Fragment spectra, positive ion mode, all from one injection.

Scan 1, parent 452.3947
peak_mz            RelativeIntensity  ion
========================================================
57.0706            24                 C4H9+
71.0861            26                 C5H11+
73.0656            4
74.0970            14
83.0862            2
85.1018            16                 C6H13+
89.0602            100
97.1014            3
99.1171            2
107.0707           3
111.1171           2
130.0860           2
133.0861           34
151.0966           2
177.1126           5
239.1483           8
Call: [M+NH4]+ of C24H50O6; a weak lead is CCCCCCCCCCCCCCOCCOCCOCCOCCOCCO or something close to it. Class: Organooxygen compounds. Retention 657 s.
Candidates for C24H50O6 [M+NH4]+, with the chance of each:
  0.54 CCCCCCCCCCCCCCOCCOCCOCCOCCOCCO
  0.46 none of these

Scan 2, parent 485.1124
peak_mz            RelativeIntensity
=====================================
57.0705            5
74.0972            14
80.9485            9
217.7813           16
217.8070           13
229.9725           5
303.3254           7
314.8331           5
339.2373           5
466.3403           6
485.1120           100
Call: Tentative composition C23H21F3N2NaO3S+. This ion alone may not settle the call. Retention 635 s.

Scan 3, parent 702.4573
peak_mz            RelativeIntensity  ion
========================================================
57.0706            4
74.0971            100                C4H12N+
89.0603            10
133.0860           4
147.1857           13
183.1624           68
185.1585           12
217.1214           3
217.1469           11                 C14H19NO+•
303.3401           3
401.1814           2
Call: Tentative composition C40H64NO9+. This ion alone may not settle the call. Retention 657 s.

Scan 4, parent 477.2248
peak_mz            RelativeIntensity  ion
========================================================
53.0239            4
55.0549            3                  C4H7+
69.0706            32                 C5H9+
74.0969            9
91.0548            11                 C7H7+
111.1172           39                 C8H15+
131.0462           2                  C7H8NaO+
171.0056           3
279.0628           57                 C15H12NaO4+ (C12H22O2 lost)
389.1732           14                 C23H26NaO4+ (C4H8O2 lost)
477.2248           100                C27H34NaO6+ (precursor)
Call: [M+Na]+ of C27H34O6; a weak lead is CC(C)C(=O)OCC(C)(C)C(OC(=O)c1ccccc1C(=O)OCc1ccccc1)C(C)C or something close to it. Class: Benzene and substituted derivatives. Retention 644 s.
Candidates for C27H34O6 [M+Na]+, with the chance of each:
  0.52 CC(C)C(=O)OCC(C)(C)C(OC(=O)c1ccccc1C(=O)OCc1ccccc1)C(C)C
  0.06 CCCC(=O)OCC(C)(C)C(OC(=O)c1ccccc1C(=O)OCc1ccccc1)C(C)C
  0.42 none of these

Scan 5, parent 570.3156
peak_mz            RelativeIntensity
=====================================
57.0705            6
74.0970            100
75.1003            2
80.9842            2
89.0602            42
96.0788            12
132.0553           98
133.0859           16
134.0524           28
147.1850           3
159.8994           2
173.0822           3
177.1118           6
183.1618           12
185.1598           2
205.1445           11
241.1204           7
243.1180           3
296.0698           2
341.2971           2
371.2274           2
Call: Fragments with one fitting formula: 133.0859 C6H13O3+, 89.0602 C4H9O2+, 74.0970 C4H12N+, 57.0705 C4H9+. Retention 657 s.

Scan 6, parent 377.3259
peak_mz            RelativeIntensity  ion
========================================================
57.0705            4
71.0861            4
89.0602            100
107.0706           7                  C4H11O3+
130.0869           2
133.0861           32
151.0962           5                  C6H15O4+
177.1124           4
195.1228           19                 C8H19O5+ (C13H26 lost)
Call: [M+H]+ of C21H44O5; a weak lead is 2-[2-[2-(2-tridecoxyethoxy)ethoxy]ethoxy]ethanol, CCCCCCCCCCCCCOCCOCCOCCOCCO or something close to it. Class: Organooxygen compounds. Retention 640 s.
Candidates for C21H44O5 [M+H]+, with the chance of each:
  0.58 2-[2-[2-(2-tridecoxyethoxy)ethoxy]ethoxy]ethanol, CCCCCCCCCCCCCOCCOCCOCCOCCO
  0.42 none of these

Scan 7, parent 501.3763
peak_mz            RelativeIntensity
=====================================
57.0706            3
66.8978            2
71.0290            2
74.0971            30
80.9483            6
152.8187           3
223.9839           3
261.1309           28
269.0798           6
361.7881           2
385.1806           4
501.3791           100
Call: Tentative composition C26H54NaO7+. A better scan would help confirm this. Retention 637 s.

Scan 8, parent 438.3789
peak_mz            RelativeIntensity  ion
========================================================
57.0705            2
71.0859            3
74.0969            3
89.0602            100
107.0710           3
130.0862           3
133.0861           57
151.0963           4                  C6H15O4+
177.1123           9
195.1230           4                  C8H19O5+
239.1489           25                 C10H23O6+ (C13H29N lost)
Call: C23H52NO6+; most likely C23H48O6 as [M+NH4]+. No structure assigned. Class: Organooxygen compounds. Retention 639 s.
Candidates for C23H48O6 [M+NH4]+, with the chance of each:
  0.20 2-[2-[2-[2-(2-tridecoxyethoxy)ethoxy]ethoxy]ethoxy]ethanol, CCCCCCCCCCCCCOCCOCCOCCOCCOCCO
  0.11 CCCCCCCCCCCC(C)OCCOCCOCCOCCOCCO (in silico)
  0.69 none of these

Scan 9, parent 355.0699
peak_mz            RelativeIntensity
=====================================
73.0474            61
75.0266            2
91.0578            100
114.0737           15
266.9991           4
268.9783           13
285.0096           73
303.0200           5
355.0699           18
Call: Likely siloxane background ion. Retention 652 s.

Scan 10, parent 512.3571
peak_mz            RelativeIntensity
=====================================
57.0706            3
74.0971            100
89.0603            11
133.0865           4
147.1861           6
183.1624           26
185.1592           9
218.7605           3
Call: Fragments with one fitting formula: 89.0603 C4H9O2+, 74.0971 C4H12N+. Ranked ion formulas (unconfirmed): C28H50NO7+ (70% of fragment height). Retention 654 s.

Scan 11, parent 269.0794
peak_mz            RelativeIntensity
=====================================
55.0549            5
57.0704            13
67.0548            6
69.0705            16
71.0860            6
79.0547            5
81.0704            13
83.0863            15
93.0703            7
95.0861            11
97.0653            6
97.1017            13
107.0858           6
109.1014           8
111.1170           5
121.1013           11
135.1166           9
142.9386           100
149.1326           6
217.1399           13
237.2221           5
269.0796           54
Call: Fragments with one fitting formula: 111.1170 C8H15+, 109.1014 C8H13+, 107.0858 C8H11+, 97.1017 C7H13+, 97.0653 C6H9O+, 95.0861 C7H11+, 93.0703 C7H9+, 81.0704 C6H9+, 71.0860 C5H11+, 69.0705 C5H9+, 67.0548 C5H7+, 57.0704 C4H9+. Retention 642 s.

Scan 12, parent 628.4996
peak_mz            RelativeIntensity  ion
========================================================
57.0707            3
74.0970            20
87.0445            6                  C4H7O2+
89.0602            100                C4H9O2+
130.0864           3
133.0861           48                 C6H13O3+
177.1124           10                 C8H17O4+
218.2595           5
628.5048           3                  C32H70NO10+ (precursor)
Call: Tentative composition C32H70NO10+. Class: Organooxygen compounds. Retention 648 s.

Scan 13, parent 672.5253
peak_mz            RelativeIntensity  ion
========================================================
57.0705            5                  C4H9+
74.0971            38
87.0443            6                  C4H7O2+
89.0602            100                C4H9O2+
130.0863           4
133.0861           48                 C6H13O3+
177.1126           13                 C8H17O4+
183.1624           17
Call: Tentative composition C34H74NO11+. Class: Organooxygen compounds. Retention 647 s.

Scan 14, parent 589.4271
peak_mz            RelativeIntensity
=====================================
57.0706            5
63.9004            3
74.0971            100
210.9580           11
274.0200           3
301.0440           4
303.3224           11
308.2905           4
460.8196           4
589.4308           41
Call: Tentative composition C30H62NaO9+. This ion alone may not settle the call. Some main peaks are unassigned, so the spectrum may be mixed. Retention 656 s.

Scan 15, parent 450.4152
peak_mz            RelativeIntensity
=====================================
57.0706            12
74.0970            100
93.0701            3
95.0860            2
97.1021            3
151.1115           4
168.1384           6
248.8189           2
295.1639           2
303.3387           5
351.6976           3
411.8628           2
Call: Fragments with one fitting formula: 168.1384 C10H18NO+, 74.0970 C4H12N+. Retention 662 s.

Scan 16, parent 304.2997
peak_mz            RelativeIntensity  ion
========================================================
57.0705            5                  C4H9+
58.0658            10                 C3H8N+
71.0861            2                  C5H11+
80.0500            25                 C5H6N+
91.0547            36                 C7H7+
116.0531           1
125.9642           1
198.9904           1
212.2375           13                 C14H30N+ (C7H8 lost)
304.2999           100                C21H38N+ (precursor)
Call: Likely Benzododecinium, CCCCCCCCCCCC[N+](C)(C)Cc1ccccc1 or a close isomer (C21H38N, [M]+). Retention 644 s.
Candidates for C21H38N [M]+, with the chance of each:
  0.70 Benzododecinium, CCCCCCCCCCCC[N+](C)(C)Cc1ccccc1
  0.06 Cetylpyridinium, CCCCCCCCCCCCCCCC[n+]1ccccc1
  0.24 none of these

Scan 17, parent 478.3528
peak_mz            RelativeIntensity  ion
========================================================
57.0707            10                 C4H9+
74.0971            100                C4H12N+
163.1673           3
216.8975           15
216.9230           5
303.3278           6
Call: Tentative composition C28H48NO5+. Retention 648 s.
Candidates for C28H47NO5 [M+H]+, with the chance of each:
  0.13 CCCCNC(=O)CC(O)CC(O)CCC1C(C)C=CC2=CC(C)CC(OC(=O)C(C)CC)C21
  0.87 none of these

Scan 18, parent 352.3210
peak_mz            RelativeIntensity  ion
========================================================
55.0549            12                 C4H7+
57.0706            27                 C4H9+
67.0549            59                 C5H7+
69.0705            28                 C5H9+
71.0862            21                 C5H11+
79.0548            7                  C6H7+
81.0705            100                C6H9+
83.0861            21                 C6H11+
93.0706            10                 C7H9+
95.0860            90                 C7H11+
97.1016            14                 C7H13+
107.0858           9                  C8H11+
109.1015           50                 C8H13+
121.1013           11                 C9H13+
123.1170           25                 C9H15+
133.1009           6                  C10H13+
135.1172           10                 C10H15+
137.1326           12                 C10H17+
141.1274           15                 C9H17O+
161.1324           8                  C12H17+ (C10H25NO2 lost)
317.2838           7                  C22H37O+ (H2O + NH3 lost)
335.2942           32
Call: Tentatively the lipid FA 22:3 (C22H38O2, [M+NH4]+). Retention 640 s.

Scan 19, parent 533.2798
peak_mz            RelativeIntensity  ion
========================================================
74.0970            1                  C4H12N+
218.2611           1
419.1523           1
433.1547           12                 C28H21N2O3+ (C7H16 lost)
434.1639           1
447.1703           2                  C29H23N2O3+ (C6H14 lost)
477.2174           2                  C31H29N2O3+ (C4H8 lost)
489.2154           1
533.2805           100                C35H37N2O3+ (precursor)
Call: C35H37N2O3+; most likely C35H36N2O3 as [M+H]+. No structure assigned. Class: Benzopyrans. Retention 638 s.
Candidates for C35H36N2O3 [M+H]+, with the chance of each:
  0.30 2-Anilino-3-methyl-6-(dibutylamino)fluoran, CCCCN(CCCC)c1ccc2c(c1)Oc1cc(C)c(Nc3ccccc3)cc1C21OC(=O)c2ccccc21
  0.05 CCCCN(CCCC)c1ccc2c(c1)Oc1cc(Nc3ccccc3)c(C)cc1C21OC(=O)c2ccccc21
  0.03 CCCCN(CCCC)c1ccc2c(c1)C1(OC(=O)c3ccccc31)c1cc(Nc3ccccc3)c(C)cc1O2
  0.62 none of these

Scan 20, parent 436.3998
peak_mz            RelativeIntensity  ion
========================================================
57.0706            7                  C4H9+
74.0971            100
89.0602            12
195.1232           7                  C8H19O5+
303.3247           5
329.9738           3
Call: Tentative composition C24H54NO5+. Class: Organooxygen compounds. Retention 654 s.

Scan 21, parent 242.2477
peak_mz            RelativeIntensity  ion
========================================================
57.0705            9                  C4H9+ (C11H23NO lost)
71.0861            4                  C5H11+ (C10H21NO lost)
74.0606            6                  C3H8NO+ (C12H24 lost)
88.0761            16                 C4H10NO+ (C11H22 lost)
102.0918           7                  C5H12NO+ (C10H20 lost)
116.1070           5                  C6H14NO+ (C9H18 lost)
184.8888           9
242.2476           100                C15H32NO+ (precursor)
Call: [M+H]+ of C15H31NO; a weak lead is Pentadecanamide, CCCCCCCCCCCCCCC(N)=O or something close to it. Class: Fatty Acyls. Retention 634 s.
Candidates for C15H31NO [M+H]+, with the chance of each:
  0.29 Pentadecanamide, CCCCCCCCCCCCCCC(N)=O
  0.71 none of these

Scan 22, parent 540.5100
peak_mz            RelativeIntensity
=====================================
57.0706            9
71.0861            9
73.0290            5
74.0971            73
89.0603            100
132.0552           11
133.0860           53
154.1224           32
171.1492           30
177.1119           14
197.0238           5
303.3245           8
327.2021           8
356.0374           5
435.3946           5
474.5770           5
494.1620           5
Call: Fragments with one fitting formula: 171.1492 C9H19N2O+, 133.0860 C6H13O3+, 89.0603 C4H9O2+, 74.0971 C4H12N+, 71.0861 C5H11+. Retention 657 s.

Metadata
Source given for the study: environmental samples
MS platform: Q Exactive HF
Preparation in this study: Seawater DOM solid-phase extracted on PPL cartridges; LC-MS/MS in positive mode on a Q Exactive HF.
Extract: PPL solid-phase extraction
Setting: incubation experiment E1
Material: seawater dissolved organic matter
Method: LC-MS/MS positive mode, Q Exactive HF
Data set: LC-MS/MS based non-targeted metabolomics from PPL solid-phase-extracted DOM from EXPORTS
Tags: DOM, LC-MS/MS
Accession: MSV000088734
